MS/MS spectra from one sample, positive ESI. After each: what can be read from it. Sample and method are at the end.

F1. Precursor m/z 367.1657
* 88.1130|38 = C5H14N+
* 89.1158|14
* 149.0564|9 = C4H9N2O4+
* 263.0223|3
* 307.1753|4
* 311.2650|4
* 349.2704|9
* 350.2860|4
* 352.2714|3
* 367.1662|100 = C21H23N2O4+ precursor
Best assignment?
Tentative composition C21H23N2O4+. Elutes at 1.0 min.

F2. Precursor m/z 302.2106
* 119.0861|81 = C9H11+
* 131.0864|87 = C10H11+
* 133.1018|59 = C10H13+
* 149.0964|99 = C10H13O+
* 237.1626|35 = C18H21+
* 249.1629|10 = C19H21+
* 267.1780|61
* 285.1997|11
* 285.2435|8
* 302.2129|100 = C19H28NO2+ precursor
What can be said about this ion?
Tentative composition C19H28NO2+. Elutes at 1.0 min.

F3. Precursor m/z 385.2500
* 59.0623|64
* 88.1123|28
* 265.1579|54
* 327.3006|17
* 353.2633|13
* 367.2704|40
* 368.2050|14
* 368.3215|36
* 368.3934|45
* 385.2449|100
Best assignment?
Fragments with one fitting formula: 88.1123 C5H14N+. Elutes at 1.1 min.

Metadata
Organism or sample type: Mus musculus
Treatment: high-fat diet, diet reversed to control
Material: sciatic nerve
Strain: C57BL/6
Time: 24 weeks of age
Project: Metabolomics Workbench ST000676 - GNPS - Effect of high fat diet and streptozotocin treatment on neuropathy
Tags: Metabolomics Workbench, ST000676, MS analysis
